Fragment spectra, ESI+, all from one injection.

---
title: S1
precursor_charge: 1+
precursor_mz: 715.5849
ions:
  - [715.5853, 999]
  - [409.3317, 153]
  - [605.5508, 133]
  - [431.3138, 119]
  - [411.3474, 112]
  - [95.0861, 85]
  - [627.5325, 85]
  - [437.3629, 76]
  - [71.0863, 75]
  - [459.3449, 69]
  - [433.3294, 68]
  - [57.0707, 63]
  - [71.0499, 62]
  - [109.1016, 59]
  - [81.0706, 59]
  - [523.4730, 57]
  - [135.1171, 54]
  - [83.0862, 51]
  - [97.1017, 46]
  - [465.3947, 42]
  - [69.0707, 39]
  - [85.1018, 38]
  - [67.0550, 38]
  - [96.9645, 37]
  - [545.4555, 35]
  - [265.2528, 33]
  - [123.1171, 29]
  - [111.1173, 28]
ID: Ion C43H80NaO6+, likely [M+Na]+ of C43H80O6; structure open. Likely class: Glycerolipids. Retention 16.7 min. CE 27.5.
Annotated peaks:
57.0707: C4H9+
67.0550: C5H7+
69.0707: C5H9+
71.0499: C4H7O+
71.0863: C5H11+
81.0706: C6H9+
83.0862: C6H11+
85.1018: C6H13+
95.0861: C7H11+
97.1017: C7H13+
109.1016: C8H13+
111.1173: C8H15+
431.3138: C25H44NaO4+
433.3294: C25H46NaO4+
437.3629: C25H50NaO4+
459.3449: C27H48NaO4+
545.4555: C33H62NaO4+ loss of C10H18O2
605.5508: C37H74NaO4+ loss of C6H6O2
715.5853: C43H80NaO6+ (precursor)

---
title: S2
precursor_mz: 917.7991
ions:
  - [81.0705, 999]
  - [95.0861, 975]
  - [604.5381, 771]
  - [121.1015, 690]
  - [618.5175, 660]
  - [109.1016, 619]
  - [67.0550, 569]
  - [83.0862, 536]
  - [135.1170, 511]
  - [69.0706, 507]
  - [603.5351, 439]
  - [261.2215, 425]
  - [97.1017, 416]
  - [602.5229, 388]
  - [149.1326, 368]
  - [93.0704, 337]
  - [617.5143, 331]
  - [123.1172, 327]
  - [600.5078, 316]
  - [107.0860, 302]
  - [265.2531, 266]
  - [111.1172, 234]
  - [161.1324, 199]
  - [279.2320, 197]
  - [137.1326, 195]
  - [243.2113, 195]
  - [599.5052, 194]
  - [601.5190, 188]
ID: Ion formula probably C57H106NO7+. Retention 16.6 min. CE 27.5.

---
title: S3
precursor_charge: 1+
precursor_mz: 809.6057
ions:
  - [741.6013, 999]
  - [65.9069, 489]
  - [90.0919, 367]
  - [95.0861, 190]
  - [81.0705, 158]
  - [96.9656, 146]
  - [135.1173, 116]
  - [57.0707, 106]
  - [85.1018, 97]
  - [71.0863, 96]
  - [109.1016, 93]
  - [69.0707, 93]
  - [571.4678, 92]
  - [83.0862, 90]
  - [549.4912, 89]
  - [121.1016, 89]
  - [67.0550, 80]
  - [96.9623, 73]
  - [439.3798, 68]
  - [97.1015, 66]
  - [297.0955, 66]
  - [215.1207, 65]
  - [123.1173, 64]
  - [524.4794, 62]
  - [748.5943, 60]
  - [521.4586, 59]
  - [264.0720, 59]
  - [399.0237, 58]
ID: Ion formula C49H86KO6+; adduct and structure open. Another ion of the same compound would help confirm this. Retention 16.5 min. CE 27.5.

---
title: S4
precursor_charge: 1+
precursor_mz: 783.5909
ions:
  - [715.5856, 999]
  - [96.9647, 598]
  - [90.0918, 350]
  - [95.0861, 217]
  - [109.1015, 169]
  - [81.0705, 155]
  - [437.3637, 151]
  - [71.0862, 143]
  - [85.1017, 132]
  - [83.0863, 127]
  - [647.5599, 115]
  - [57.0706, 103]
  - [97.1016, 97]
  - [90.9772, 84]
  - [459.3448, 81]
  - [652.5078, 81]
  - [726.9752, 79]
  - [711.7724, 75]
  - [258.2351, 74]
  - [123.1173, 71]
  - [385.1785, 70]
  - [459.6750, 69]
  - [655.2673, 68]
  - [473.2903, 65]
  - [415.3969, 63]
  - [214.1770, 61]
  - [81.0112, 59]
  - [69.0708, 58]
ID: Ion formula C47H84KO6+; adduct and structure open. Another ion of the same compound would help confirm this. Retention 16.6 min. CE 27.5.

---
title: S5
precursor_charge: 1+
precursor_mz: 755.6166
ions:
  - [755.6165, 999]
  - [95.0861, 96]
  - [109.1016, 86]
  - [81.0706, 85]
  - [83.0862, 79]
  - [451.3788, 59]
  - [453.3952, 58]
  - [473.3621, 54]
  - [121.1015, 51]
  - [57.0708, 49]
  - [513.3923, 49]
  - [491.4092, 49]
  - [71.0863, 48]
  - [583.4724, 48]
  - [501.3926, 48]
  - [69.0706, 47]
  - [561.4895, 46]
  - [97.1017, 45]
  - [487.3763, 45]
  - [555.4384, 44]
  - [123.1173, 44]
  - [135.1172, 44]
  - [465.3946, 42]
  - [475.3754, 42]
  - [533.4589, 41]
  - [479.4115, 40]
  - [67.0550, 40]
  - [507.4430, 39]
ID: Ion C46H84NaO6+, likely [M+Na]+ of C46H84O6; structure open. Likely class: Glycerolipids. Retention 16.6 min. CE 27.5.
Annotated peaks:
57.0708: C4H9+
67.0550: C5H7+
69.0706: C5H9+
71.0863: C5H11+
81.0706: C6H9+
83.0862: C6H11+
95.0861: C7H11+
97.1017: C7H13+
109.1016: C8H13+
473.3621: C28H50NaO4+
479.4115: C30H55O4+
487.3763: C29H52NaO4+
491.4092: C29H56NaO4+
501.3926: C30H54NaO4+
507.4430: C32H59O4+
513.3923: C31H54NaO4+
533.4589: C34H61O4+
583.4724: C36H64NaO4+ loss of C10H20O2
755.6165: C46H84NaO6+ (precursor)

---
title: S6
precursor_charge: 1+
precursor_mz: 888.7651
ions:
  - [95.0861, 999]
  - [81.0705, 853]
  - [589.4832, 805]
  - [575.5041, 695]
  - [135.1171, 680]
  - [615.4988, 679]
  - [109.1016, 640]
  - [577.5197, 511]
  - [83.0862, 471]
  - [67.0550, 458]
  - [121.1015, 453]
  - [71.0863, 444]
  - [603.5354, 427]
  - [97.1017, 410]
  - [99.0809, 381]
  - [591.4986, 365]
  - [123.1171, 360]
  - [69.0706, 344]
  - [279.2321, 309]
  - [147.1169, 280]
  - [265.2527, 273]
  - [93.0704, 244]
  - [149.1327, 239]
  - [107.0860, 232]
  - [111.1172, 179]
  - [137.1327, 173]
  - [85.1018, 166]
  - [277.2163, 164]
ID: Ion formula probably C55H102NO7+. Retention 16.6 min. CE 27.5.
Annotated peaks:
67.0550: C5H7+
69.0706: C5H9+
71.0863: C5H11+
81.0705: C6H9+
83.0862: C6H11+
85.1018: C6H13+
93.0704: C7H9+
95.0861: C7H11+
97.1017: C7H13+
99.0809: C6H11O+
107.0860: C8H11+
109.1016: C8H13+
111.1172: C8H15+
137.1327: C10H17+
147.1169: C11H15+
149.1327: C11H17+
575.5041: C37H67O4+
577.5197: C37H69O4+
603.5354: C39H71O4+

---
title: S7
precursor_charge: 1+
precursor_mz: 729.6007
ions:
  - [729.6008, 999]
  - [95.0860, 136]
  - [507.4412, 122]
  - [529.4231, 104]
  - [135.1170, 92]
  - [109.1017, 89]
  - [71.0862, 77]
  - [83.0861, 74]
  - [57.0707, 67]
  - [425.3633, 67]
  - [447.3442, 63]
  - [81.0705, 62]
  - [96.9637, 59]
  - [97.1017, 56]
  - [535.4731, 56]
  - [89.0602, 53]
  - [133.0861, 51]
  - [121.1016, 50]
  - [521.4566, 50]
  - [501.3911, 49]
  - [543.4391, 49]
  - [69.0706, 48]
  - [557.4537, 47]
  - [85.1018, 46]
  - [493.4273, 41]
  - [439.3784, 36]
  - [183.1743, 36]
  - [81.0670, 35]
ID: Ion formula probably C44H82NaO6+. Retention 16.7 min. CE 27.5.
Annotated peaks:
57.0707: C4H9+
69.0706: C5H9+
71.0862: C5H11+
81.0705: C6H9+
83.0861: C6H11+
85.1018: C6H13+
95.0860: C7H11+
97.1017: C7H13+
109.1017: C8H13+
183.1743: C12H23O+
439.3784: C25H52NaO4+
493.4273: C31H57O4+
507.4412: C30H60NaO4+
521.4566: C31H62NaO4+
543.4391: C33H60NaO4+ loss of C11H22O2
729.6008: C44H82NaO6+ (precursor)

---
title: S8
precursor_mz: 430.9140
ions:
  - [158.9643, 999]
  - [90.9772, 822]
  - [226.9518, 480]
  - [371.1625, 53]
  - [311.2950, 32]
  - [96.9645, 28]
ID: Likely salt cluster ion: C6H6O12Na7+. Retention 16.5 min. CE 27.5.

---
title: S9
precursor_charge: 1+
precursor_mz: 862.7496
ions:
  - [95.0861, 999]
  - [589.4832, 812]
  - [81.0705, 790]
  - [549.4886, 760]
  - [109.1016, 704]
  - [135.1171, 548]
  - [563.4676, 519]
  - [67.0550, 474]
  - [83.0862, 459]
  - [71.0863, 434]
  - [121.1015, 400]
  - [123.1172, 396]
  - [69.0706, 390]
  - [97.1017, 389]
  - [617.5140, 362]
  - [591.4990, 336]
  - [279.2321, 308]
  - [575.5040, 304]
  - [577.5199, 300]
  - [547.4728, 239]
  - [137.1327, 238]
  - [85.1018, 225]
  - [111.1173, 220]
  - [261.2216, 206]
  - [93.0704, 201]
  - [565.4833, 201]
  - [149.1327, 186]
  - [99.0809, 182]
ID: Ion formula probably C53H100NO7+. Retention 16.6 min. CE 27.5.
Annotated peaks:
67.0550: C5H7+
69.0706: C5H9+
71.0863: C5H11+
81.0705: C6H9+
83.0862: C6H11+
85.1018: C6H13+
93.0704: C7H9+
95.0861: C7H11+
97.1017: C7H13+
99.0809: C6H11O+
109.1016: C8H13+
111.1173: C8H15+
137.1327: C10H17+
149.1327: C11H17+
261.2216: C18H29O+
279.2321: C18H31O2+
547.4728: C35H63O4+
549.4886: C35H65O4+
563.4676: C35H63O5+
565.4833: C35H65O5+
575.5040: C37H67O4+
577.5199: C37H69O4+
589.4832: C37H65O5+
591.4990: C37H67O5+

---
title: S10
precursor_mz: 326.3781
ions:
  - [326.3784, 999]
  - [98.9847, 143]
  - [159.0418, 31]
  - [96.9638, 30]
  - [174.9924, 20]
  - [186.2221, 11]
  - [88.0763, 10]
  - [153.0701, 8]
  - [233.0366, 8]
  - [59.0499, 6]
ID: Ion formula probably C22H48N+. Retention 16.5 min. CE 27.5.

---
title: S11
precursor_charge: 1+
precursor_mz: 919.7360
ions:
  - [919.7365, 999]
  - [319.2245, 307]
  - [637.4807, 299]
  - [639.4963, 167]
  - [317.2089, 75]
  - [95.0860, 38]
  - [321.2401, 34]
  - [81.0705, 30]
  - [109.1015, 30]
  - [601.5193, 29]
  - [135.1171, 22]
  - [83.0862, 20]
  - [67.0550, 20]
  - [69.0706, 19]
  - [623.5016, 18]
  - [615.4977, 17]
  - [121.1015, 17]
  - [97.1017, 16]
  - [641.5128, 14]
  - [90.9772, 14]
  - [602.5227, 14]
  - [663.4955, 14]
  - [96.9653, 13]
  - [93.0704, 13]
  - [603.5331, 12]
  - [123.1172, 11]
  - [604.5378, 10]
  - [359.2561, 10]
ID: Ion formula probably C57H100NaO7+. Retention 16.5 min. CE 27.5.

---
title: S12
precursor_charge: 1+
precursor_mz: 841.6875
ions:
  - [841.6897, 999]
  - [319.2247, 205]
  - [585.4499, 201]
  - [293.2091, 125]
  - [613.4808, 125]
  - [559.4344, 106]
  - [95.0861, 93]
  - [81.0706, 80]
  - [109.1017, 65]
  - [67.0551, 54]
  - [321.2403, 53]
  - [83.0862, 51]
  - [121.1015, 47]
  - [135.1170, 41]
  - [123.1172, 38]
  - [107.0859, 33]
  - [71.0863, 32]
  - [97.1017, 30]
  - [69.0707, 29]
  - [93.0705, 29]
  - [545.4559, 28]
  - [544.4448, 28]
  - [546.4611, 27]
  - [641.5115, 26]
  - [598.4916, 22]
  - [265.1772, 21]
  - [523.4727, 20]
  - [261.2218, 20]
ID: Ion formula probably C51H94NaO7+. Retention 16.5 min. CE 27.5.
Annotated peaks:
67.0551: C5H7+
69.0707: C5H9+
71.0863: C5H11+
81.0706: C6H9+
83.0862: C6H11+
93.0705: C7H9+
95.0861: C7H11+
97.1017: C7H13+
107.0859: C8H11+
109.1017: C8H13+
261.2218: C18H29O+
293.2091: C16H30NaO3+
319.2247: C18H32NaO3+
545.4559: C33H62NaO4+
559.4344: C33H60NaO5+
585.4499: C35H62NaO5+
613.4808: C37H66NaO5+
841.6897: C51H94NaO7+ (precursor)

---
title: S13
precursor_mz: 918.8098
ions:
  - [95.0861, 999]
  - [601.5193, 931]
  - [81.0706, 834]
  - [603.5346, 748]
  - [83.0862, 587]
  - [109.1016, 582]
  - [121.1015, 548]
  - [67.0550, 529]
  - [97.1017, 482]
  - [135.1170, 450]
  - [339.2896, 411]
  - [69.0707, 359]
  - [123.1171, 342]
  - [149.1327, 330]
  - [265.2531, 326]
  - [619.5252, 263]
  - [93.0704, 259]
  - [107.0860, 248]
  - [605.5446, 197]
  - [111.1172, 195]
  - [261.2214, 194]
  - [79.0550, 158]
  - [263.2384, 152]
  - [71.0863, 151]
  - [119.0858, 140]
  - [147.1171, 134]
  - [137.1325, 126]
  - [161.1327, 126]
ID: Ion formula probably C57H108NO7+. Retention 16.7 min. CE 27.5.
Annotated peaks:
67.0550: C5H7+
69.0707: C5H9+
71.0863: C5H11+
79.0550: C6H7+
81.0706: C6H9+
83.0862: C6H11+
93.0704: C7H9+
95.0861: C7H11+
97.1017: C7H13+
107.0860: C8H11+
109.1016: C8H13+
111.1172: C8H15+
119.0858: C9H11+
137.1325: C10H17+
147.1171: C11H15+
149.1327: C11H17+
161.1327: C12H17+
263.2384: C18H31O+
265.2531: C18H33O+

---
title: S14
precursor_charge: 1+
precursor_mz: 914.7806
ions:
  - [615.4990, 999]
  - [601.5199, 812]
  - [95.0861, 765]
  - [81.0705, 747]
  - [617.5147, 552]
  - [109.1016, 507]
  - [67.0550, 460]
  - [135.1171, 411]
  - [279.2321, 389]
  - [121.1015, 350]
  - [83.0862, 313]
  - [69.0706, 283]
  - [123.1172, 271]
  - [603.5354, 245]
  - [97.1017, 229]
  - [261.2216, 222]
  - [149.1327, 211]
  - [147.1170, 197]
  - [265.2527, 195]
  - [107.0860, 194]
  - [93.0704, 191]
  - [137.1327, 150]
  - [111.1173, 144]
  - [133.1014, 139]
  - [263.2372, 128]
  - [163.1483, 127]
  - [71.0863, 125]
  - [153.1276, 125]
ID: Ion formula probably C57H104NO7+. Retention 16.5 min. CE 27.5.
Annotated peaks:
67.0550: C5H7+
69.0706: C5H9+
71.0863: C5H11+
81.0705: C6H9+
83.0862: C6H11+
93.0704: C7H9+
95.0861: C7H11+
97.1017: C7H13+
107.0860: C8H11+
109.1016: C8H13+
111.1173: C8H15+
133.1014: C10H13+
137.1327: C10H17+
147.1170: C11H15+
149.1327: C11H17+
153.1276: C10H17O+
163.1483: C12H19+
261.2216: C18H29O+
263.2372: C18H31O+
279.2321: C18H31O2+
601.5199: C39H69O4+
603.5354: C39H71O4+
615.4990: C39H67O5+
617.5147: C39H69O5+

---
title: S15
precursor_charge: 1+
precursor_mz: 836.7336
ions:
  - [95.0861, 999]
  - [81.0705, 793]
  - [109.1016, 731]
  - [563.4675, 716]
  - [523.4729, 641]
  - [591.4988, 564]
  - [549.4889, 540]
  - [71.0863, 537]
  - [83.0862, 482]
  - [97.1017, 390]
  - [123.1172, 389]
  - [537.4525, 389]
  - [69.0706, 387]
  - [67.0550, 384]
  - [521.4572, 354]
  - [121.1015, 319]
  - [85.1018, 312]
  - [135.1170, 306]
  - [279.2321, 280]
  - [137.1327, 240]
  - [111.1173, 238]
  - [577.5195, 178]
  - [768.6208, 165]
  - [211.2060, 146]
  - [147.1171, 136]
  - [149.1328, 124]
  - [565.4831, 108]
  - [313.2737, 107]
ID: Ion formula probably C51H98NO7+. Retention 16.5 min. CE 27.5.
Annotated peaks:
67.0550: C5H7+
69.0706: C5H9+
71.0863: C5H11+
81.0705: C6H9+
83.0862: C6H11+
85.1018: C6H13+
95.0861: C7H11+
97.1017: C7H13+
109.1016: C8H13+
111.1173: C8H15+
137.1327: C10H17+
147.1171: C11H15+
149.1328: C11H17+
211.2060: C14H27O+
279.2321: C18H31O2+
521.4572: C33H61O4+
523.4729: C33H63O4+
537.4525: C33H61O5+
549.4889: C35H65O4+

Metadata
Species: Homo sapiens
Mass spectrometer: Thermo Q Exactive Orbitrap
Material: adipose tissue
Extract: hexane phase (neutral lipids)
Clinical group: healthy
Run details: extraction phase: HEX; sample source: Abdominal WAT; chromatography: Reversed phase; Thermo Accucore C18 (150 x 2.1mm,2.6um)
Study: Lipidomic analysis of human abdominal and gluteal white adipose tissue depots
